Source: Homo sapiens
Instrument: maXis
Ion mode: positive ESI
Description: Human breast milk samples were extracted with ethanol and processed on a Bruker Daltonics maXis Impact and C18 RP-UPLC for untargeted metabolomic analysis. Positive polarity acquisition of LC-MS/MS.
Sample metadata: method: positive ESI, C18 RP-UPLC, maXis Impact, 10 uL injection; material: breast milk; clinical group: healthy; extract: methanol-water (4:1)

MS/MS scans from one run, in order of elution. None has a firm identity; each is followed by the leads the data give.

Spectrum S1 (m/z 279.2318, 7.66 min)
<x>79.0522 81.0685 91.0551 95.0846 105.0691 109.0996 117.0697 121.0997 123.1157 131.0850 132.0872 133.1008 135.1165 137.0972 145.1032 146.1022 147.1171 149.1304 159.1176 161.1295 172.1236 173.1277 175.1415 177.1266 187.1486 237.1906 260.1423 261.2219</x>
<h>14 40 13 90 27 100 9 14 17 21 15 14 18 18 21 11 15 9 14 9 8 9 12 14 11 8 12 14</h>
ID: Ion formula C18H31O2+; adduct and structure open. A better scan would help confirm this.

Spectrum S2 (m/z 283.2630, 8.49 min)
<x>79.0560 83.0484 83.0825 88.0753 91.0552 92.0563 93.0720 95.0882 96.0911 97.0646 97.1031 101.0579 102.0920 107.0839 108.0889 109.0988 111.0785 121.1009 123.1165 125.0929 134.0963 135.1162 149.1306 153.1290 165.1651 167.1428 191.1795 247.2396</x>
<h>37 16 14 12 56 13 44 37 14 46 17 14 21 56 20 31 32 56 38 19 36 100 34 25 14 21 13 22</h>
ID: Ion formula C18H35O2+; adduct and structure open. A better scan would help confirm this. Some main peaks are unassigned, so the spectrum may be mixed.

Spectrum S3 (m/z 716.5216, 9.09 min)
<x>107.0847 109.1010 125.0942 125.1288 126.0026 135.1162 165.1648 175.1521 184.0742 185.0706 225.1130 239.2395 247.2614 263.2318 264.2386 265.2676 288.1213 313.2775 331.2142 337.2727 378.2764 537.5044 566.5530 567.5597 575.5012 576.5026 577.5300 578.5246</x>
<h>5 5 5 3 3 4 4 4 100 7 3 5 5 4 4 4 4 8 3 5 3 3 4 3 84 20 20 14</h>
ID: Ion formula C39H75NO8P+; adduct and structure open.

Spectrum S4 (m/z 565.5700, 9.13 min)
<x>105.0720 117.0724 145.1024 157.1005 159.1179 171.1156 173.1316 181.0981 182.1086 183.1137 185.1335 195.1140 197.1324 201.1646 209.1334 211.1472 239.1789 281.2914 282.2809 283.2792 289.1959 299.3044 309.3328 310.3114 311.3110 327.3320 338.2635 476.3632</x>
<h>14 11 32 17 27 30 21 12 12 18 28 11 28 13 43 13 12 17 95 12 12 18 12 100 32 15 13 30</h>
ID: Low-mass fragments fit 173.1316 C13H17+, 171.1156 C13H15+, 157.1005 C12H13+. No confident formula. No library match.

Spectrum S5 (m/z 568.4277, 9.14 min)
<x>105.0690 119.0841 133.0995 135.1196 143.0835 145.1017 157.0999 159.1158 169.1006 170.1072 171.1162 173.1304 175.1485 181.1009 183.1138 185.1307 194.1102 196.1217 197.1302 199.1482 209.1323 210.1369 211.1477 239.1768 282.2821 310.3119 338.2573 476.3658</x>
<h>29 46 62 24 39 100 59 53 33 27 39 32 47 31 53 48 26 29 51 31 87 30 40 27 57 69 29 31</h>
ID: Low-mass fragments fit 171.1162 C13H15+, 169.1006 C13H13+, 159.1158 C12H15+, 105.0690 C8H9+. No confident formula. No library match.

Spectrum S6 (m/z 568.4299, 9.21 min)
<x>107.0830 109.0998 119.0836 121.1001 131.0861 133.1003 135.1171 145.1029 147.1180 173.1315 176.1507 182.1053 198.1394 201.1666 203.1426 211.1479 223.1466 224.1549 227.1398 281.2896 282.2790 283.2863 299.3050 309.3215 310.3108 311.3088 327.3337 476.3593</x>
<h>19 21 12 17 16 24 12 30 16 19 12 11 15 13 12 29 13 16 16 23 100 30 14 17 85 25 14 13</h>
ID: Low-mass fragments fit 173.1315 C13H17+, 135.1171 C10H15+, 133.1003 C10H13+, 121.1001 C9H13+. No confident formula. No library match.

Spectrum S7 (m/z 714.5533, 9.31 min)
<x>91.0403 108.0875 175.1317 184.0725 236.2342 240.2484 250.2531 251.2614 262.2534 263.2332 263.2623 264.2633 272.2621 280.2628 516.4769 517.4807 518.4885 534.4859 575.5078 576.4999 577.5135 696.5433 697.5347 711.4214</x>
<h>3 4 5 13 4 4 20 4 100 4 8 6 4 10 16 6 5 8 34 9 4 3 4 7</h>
<assignment>"" "" "C9H19O3+" "C9H12O4+•" "" "" "C17H32N+" "" "C18H32N+" "" "" "" "" "C18H34NO+" "C34H62NO2+" "" "" "C34H64NO3+" "" "C36H66NO4+" "" "" "" ""</assignment>
ID: A weak lead: HexCer 34:2;O3, C40H75NO9, [M+H]+. Estimated probability 0.51.

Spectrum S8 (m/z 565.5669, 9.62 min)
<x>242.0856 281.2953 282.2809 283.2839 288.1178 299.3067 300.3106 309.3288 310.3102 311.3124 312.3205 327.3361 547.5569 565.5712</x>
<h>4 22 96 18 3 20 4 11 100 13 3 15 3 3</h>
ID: Best ion formula, uncertain: C36H73N2O2+. The call may need more than this one scan.

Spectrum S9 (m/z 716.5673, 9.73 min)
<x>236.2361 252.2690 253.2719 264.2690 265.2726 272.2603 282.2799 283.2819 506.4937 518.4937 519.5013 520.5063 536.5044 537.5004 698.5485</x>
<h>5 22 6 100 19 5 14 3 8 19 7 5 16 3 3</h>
<assignment>"C16H30N+" "C17H34N+" "" "C18H34N+" "" "" "" "" "C33H64NO2+" "C34H64NO2+" "" "C34H66NO2+" "C34H66NO3+" "" ""</assignment>
ID: Probably HexCer 34:1;O3, C40H77NO9, as [M+H]+. Estimated probability 0.71.

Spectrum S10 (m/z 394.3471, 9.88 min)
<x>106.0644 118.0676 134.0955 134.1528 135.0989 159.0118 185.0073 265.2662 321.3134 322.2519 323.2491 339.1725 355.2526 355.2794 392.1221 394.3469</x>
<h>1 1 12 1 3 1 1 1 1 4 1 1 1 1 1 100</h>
<assignment>"C7H8N+" "" "C9H12N+" "" "" "" "" "" "" "C23H32N+ (C5H12 lost)" "" "" "" "" "" "C28H44N+ precursor"</assignment>
ID: Likely DODPA, CC(C)(C)CC(C)(C)c1ccc(Nc2ccc(C(C)(C)CC(C)(C)C)cc2)cc1 or a close isomer (C28H43N, [M+H]+). Estimated probability 0.70.
Ranked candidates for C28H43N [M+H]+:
DODPA, CC(C)(C)CC(C)(C)c1ccc(Nc2ccc(C(C)(C)CC(C)(C)C)cc2)cc1, p=0.46
CC(CCc1ccccn1)C1CCC2C3CCC4CCCCC4(C)C3CCC12C (in silico), p=0.03
not listed, p=0.51

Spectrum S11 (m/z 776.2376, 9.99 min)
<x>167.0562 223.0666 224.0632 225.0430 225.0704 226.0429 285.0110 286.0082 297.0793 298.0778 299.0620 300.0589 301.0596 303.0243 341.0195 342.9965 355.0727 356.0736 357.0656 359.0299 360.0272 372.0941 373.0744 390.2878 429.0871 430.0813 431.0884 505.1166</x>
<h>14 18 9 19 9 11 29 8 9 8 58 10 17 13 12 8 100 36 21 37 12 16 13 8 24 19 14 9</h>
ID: Likely siloxane background ion. A better scan would help confirm this. Estimated probability 0.93.

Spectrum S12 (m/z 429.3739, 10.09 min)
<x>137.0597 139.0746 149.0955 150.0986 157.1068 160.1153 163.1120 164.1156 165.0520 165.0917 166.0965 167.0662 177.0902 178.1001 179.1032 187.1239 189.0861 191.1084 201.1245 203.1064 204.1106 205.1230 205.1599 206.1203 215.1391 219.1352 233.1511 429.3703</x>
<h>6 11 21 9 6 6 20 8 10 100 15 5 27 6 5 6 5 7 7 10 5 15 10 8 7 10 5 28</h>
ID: Best ion formula, uncertain: C29H49O2+.

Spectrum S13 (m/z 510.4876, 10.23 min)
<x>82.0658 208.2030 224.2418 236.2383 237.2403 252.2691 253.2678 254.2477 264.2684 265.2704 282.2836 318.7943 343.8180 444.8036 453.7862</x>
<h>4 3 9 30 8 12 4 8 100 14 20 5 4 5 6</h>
<assignment>"" "" "" "" "" "C17H34N+" "" "C16H32NO+" "C18H34N+" "" "" "" "" "" ""</assignment>
ID: Ion C32H64NO3+, likely [M+H]+ of C32H63NO3; structure open. Likely class: Sphingolipids. A better scan would help confirm this. Estimated probability 0.80.

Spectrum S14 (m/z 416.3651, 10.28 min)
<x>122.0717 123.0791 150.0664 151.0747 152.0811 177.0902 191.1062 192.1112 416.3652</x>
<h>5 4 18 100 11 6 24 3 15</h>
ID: Low-mass fragments fit 152.0811 C7H10N3O+. Formula candidates: C24H51NO2P+, score 0.13. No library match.

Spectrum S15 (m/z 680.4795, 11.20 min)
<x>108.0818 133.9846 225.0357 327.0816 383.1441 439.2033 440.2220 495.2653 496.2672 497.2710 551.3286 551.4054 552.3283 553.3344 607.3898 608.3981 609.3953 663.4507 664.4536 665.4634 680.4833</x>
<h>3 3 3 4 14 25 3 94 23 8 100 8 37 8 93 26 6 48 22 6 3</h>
<assignment>"" "" "" "" "" "C26H32O4P+" "" "C30H40O4P+" "" "" "C34H48O4P+" "" "" "" "C38H56O4P+ (C4H11N lost)" "C38H57O4P+•" "" "C42H64O4P+ (NH3 lost)" "" "" "C42H67NO4P+ precursor"</assignment>
ID: Likely Tris(2,4-di-tert-butylphenyl)phosphate, CC(C)(C)c1ccc(OP(=O)(Oc2ccc(C(C)(C)C)cc2C(C)(C)C)Oc2ccc(C(C)(C)C)cc2C(C)(C)C)c(C(C)(C)C)c1 (C42H63O4P, [M+NH4]+). Likely class: Organic phosphoric acids and derivatives. Estimated probability 0.80.
Ranked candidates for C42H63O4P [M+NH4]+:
Tris(2,4-di-tert-butylphenyl)phosphate, CC(C)(C)c1ccc(OP(=O)(Oc2ccc(C(C)(C)C)cc2C(C)(C)C)Oc2ccc(C(C)(C)C)cc2C(C)(C)C)c(C(C)(C)C)c1, p=0.80
not listed, p=0.20

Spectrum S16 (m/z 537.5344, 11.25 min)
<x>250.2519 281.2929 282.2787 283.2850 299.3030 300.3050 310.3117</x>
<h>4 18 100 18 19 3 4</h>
<assignment>"" "C18H37N2+" "C18H36NO+" "" "" "" ""</assignment>
ID: [M+H]+ of C34H68N2O2; a weak lead is N-[2-(hexadecanoylamino)ethyl]hexadecanamide, CCCCCCCCCCCCCCCC(=O)NCCNC(=O)CCCCCCCCCCCCCCC or something close to it. Likely class: Fatty Acyls. Estimated probability 0.68.
Ranked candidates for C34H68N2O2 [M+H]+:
N-[2-(hexadecanoylamino)ethyl]hexadecanamide, CCCCCCCCCCCCCCCC(=O)NCCNC(=O)CCCCCCCCCCCCCCC, p=0.68
not listed, p=0.32

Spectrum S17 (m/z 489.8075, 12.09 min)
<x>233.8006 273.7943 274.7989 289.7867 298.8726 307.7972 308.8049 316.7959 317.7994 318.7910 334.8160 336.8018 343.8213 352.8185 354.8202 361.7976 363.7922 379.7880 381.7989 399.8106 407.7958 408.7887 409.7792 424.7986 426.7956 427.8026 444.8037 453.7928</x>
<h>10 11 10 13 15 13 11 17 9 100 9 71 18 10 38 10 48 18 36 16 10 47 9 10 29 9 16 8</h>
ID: Likely inorganic or metal-containing ion. Estimated probability 0.80.

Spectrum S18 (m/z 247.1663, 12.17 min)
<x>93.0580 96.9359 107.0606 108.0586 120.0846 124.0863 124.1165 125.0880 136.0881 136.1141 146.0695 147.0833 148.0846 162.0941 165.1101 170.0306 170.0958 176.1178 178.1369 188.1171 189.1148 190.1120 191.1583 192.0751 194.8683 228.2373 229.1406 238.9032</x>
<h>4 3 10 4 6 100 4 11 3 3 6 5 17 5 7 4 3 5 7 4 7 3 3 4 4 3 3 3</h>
<assignment>"" "" "C6H7N2+" "" "" "C6H10N3+" "" "" "" "" "" "" "" "" "" "" "" "C10H14N3+ (C2H5N3 lost)" "" "" "" "" "" "" "" "" "" ""</assignment>
ID: Ion formula C12H19N6+; adduct and structure open. A better scan would help confirm this. Estimated probability 0.96.

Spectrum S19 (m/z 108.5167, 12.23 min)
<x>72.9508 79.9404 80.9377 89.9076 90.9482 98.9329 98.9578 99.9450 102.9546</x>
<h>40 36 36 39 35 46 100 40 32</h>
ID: Likely inorganic or metal-containing ion. A better scan would help confirm this. Estimated probability 0.75.
